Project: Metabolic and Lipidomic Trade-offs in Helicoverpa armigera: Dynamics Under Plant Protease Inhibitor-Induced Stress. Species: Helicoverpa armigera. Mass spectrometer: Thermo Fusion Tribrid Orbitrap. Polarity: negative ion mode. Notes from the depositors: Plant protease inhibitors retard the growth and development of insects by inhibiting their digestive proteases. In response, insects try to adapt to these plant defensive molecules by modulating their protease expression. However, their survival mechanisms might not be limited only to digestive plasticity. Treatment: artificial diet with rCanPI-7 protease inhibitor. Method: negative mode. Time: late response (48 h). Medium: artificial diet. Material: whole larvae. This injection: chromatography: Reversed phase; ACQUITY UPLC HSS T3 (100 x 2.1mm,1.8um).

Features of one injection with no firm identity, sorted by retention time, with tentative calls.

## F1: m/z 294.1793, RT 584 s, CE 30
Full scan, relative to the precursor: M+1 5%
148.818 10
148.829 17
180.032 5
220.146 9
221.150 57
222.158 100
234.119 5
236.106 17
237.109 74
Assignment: Composition C17H25O4-; not identified further. The selected precursor is its M+1 isotope peak.

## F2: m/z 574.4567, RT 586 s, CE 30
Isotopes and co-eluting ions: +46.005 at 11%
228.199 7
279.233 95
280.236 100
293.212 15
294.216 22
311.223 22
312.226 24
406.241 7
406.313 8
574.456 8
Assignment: Composition C36H61O5-; not identified further. The selected precursor is its M+1 isotope peak.

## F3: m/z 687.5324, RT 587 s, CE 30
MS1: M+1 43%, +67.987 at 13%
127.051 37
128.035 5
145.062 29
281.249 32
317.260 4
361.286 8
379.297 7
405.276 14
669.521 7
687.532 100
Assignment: Losses from the precursor: H2O to 669.521. Fragments: 669.521 C41H69N2O5-, 405.276 C23H37N2O4-, 361.286 C22H37N2O2-, 281.249 C18H33O2-, 145.062 C5H9N2O3-, 127.051 C5H7N2O2-. Best ion formula, uncertain: C41H71N2O6-. Likely class: Carboxylic acids and derivatives. Confidence 0.89.

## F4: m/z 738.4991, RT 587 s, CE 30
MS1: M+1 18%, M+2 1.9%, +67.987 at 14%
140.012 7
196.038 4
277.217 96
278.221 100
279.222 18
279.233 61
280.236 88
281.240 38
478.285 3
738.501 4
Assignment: Composition C41H71NO8P-; not identified further. The selected precursor is its M+2 isotope peak.

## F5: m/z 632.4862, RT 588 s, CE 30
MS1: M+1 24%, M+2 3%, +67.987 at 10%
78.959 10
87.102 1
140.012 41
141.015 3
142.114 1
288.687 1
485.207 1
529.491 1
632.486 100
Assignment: Probably PE-Cer 32:1;O2, C34H69N2O6P, as [M-H]-. The selected precursor is its M+1 isotope peak. Confidence 0.86.

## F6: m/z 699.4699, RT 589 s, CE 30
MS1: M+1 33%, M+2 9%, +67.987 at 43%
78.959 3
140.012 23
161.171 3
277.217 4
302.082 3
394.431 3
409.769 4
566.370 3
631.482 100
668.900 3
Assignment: Probably PE-Cer 32:1;O2, C34H69N2O6P, as [M-H+HCOONa]-. This ion alone may not settle the call. Confidence 0.73.

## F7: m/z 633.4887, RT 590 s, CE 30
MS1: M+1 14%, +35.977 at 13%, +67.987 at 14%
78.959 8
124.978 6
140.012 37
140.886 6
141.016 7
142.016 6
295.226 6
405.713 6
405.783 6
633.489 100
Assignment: Composition C34H68N2O6P-; not identified further. The selected precursor is its M+2 isotope peak.

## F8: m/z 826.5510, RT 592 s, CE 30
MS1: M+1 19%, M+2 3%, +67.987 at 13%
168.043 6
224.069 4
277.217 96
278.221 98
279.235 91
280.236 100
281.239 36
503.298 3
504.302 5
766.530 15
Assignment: Losses from the precursor: C2H4O2 to 766.530. Best ion formula, uncertain: C45H79NO10P-. Likely class: Glycerophospholipids. The selected precursor is its M+2 isotope peak. Confidence 0.88.

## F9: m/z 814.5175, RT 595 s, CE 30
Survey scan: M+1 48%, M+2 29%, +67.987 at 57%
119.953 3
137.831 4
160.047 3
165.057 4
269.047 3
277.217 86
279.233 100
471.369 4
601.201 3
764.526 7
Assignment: C44H78ClNO8P-; most likely C44H78NO8P as [M+Cl]-. No structure assigned. Likely class: Glycerophospholipids. Confidence 0.83.

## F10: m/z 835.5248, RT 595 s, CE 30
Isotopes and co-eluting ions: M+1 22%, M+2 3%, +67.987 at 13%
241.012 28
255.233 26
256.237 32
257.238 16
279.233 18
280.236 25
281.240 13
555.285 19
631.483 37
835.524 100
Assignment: Lipid PI 34:2 (C43H79O13P, [M-H]-); chains and positions are not fixed. The selected precursor is its M+2 isotope peak. Confidence 0.92.

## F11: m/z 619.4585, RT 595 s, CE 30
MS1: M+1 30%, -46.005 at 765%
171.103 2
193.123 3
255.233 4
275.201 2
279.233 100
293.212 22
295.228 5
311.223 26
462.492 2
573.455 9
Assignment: Best ion formula, uncertain: C37H63O7-. Likely class: Fatty Acyls. This ion alone may not settle the call. Confidence 0.88.

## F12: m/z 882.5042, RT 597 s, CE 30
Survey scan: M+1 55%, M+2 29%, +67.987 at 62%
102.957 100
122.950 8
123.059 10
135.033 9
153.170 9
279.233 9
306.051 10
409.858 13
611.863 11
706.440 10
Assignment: Best ion formula, uncertain: C45H79ClNNaO10P-. This ion alone may not settle the call. Confidence 0.63.

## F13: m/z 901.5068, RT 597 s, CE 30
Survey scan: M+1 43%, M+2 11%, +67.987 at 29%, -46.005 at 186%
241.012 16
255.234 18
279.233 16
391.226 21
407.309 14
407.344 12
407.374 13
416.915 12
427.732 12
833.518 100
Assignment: Best ion formula, uncertain: C44H79NaO15P-. Likely class: Glycerophospholipids. This ion alone may not settle the call. Confidence 0.86.

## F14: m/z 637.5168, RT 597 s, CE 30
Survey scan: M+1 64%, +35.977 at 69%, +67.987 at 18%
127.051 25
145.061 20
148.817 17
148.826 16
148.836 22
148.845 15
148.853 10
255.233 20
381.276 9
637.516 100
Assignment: Composition C37H69N2O6-; not identified further. A better scan would help confirm this.

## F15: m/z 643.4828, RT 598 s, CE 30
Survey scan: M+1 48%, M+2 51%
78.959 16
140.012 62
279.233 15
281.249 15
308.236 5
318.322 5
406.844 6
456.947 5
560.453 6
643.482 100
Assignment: Peaks explained: 281.249 C18H33O2-, 279.233 C18H31O2-, 140.012 C2H7NO4P-, 78.959 O3P-. C35H68N2O6P-; most likely C35H69N2O6P as [M-H]-. No structure assigned. Likely class: Organic phosphoric acids and derivatives. Confidence 0.95.

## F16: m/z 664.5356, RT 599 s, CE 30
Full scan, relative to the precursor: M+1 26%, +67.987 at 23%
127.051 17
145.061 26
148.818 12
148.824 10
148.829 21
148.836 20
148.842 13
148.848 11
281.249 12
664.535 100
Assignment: Composition C39H71N2O6-; not identified further. The selected precursor is its M+1 isotope peak.

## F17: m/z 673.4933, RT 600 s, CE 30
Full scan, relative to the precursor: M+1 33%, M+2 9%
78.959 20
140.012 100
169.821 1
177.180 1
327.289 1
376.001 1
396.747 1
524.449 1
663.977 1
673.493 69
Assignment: Fragment formulas: 140.012 C2H7NO4P-, 78.959 O3P-. Probably PE-Cer 34:2;O3, C36H71N2O7P, as [M-H]-. Confidence 0.82.

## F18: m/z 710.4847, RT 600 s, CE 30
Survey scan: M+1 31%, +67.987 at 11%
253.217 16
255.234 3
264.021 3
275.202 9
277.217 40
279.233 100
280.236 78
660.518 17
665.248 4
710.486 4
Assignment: [M-H]- of C40H71O8P: CCCCCC=CCC=CCCCCCCCC(=O)OCC(COP(=O)(O)OC)OC(=O)CCCCCCCC=CCC=CCCCCC, or an isomer much like it. Likely class: Glycerophospholipids. The selected precursor is its M+1 isotope peak. Confidence 0.93.

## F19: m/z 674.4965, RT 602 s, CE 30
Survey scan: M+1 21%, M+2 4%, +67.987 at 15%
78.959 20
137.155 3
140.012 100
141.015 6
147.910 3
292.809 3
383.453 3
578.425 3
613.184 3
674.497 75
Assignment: Probably PE-Cer 34:2;O3, C36H71N2O7P, as [M-H]-. The selected precursor is its M+1 isotope peak. Confidence 0.76.

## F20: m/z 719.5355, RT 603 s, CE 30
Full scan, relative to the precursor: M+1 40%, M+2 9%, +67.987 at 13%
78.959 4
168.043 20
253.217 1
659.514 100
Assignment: Losses from the precursor: C2H4O2 to 659.514. Probably SM 32:1;O2, C37H75N2O6P, as [M+HCOO]-. Confidence 0.87.

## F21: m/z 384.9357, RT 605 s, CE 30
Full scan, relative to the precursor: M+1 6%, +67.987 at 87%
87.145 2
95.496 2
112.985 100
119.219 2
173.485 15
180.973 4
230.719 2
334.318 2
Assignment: Reads as salt cluster ion (C6O6F9Na2-). Confidence 0.85.

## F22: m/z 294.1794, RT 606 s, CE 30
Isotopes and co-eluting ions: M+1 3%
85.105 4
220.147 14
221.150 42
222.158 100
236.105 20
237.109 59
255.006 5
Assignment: Composition C17H25O4-; not identified further. The selected precursor is its M+1 isotope peak.

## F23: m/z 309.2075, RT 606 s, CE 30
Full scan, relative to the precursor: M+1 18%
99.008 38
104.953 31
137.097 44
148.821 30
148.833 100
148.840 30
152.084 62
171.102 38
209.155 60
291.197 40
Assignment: Losses from the precursor: H2O to 291.197. Composition C18H29O4-; not identified further. Confidence 0.95.

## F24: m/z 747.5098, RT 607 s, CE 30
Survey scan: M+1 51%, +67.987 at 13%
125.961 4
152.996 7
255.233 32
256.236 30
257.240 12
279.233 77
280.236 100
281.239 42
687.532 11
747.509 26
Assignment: Best ion formula, uncertain: C40H74O10P-. The selected precursor is its M+2 isotope peak. Confidence 0.74.

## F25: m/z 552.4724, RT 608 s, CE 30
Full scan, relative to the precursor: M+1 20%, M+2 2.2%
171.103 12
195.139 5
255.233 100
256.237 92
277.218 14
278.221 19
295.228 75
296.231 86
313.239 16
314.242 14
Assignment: Composition C34H63O5-; not identified further. Likely class: Fatty Acyls. The selected precursor is its M+1 isotope peak. Confidence 0.98.

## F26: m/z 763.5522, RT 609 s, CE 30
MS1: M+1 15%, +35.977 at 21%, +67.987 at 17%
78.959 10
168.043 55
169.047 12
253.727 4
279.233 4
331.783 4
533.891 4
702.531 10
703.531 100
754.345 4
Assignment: Losses from the precursor: C2H4O2 to 703.531. Probably SM 34:2;O3, C39H77N2O7P, as [M+HCOO]-. The selected precursor is its M+2 isotope peak. Confidence 0.75.

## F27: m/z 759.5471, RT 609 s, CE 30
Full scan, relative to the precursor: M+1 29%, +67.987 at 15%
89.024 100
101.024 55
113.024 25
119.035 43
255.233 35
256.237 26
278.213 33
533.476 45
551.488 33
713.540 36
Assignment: Losses from the precursor: CH2O2 to 713.540. Best ion formula, uncertain: C41H76NO11-. The selected precursor is its M+1 isotope peak. Confidence 0.89.

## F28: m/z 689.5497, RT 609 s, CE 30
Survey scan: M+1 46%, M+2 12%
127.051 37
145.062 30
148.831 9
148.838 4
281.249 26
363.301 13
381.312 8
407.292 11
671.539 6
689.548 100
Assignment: Losses from the precursor: H2O to 671.539. Best ion formula, uncertain: C41H73N2O6-. Likely class: Carboxylic acids and derivatives. Confidence 0.89.

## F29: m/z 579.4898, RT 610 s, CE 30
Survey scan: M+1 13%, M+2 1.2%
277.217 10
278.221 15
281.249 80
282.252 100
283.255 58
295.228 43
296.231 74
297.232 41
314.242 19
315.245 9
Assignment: Best ion formula, uncertain: C36H65O5-. The selected precursor is its M+2 isotope peak.

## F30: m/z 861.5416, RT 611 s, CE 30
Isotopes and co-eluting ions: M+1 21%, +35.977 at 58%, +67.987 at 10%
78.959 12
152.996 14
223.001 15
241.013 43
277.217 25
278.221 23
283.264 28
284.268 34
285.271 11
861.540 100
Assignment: Probably PI 36:3, C45H81O13P, as [M-H]-. The selected precursor is its M+2 isotope peak. Confidence 0.75.

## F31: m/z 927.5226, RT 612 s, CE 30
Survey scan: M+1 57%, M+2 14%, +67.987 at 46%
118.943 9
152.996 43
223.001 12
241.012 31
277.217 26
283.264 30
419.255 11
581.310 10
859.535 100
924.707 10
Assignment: Probably PI 36:3, C45H81O13P, as [M-H+HCOONa]-. This ion alone may not settle the call. Confidence 0.78.

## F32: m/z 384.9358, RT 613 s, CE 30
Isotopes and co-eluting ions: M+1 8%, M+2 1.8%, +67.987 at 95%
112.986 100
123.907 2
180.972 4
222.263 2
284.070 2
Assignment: Reads as inorganic or metal-containing ion. Confidence 0.65.

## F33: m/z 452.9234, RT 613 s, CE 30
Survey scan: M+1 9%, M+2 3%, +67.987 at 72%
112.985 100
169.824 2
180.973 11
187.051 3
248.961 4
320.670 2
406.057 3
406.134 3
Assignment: Reads as inorganic or metal-containing ion. Confidence 0.80.

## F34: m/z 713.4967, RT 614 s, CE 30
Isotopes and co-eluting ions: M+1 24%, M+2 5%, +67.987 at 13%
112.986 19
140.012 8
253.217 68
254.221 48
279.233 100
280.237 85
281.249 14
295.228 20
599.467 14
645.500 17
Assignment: Lipid PE 34:3 (C39H72NO8P, [M-H]-); chains and positions are not fixed. The selected precursor is its M+1 isotope peak. Confidence 0.93.
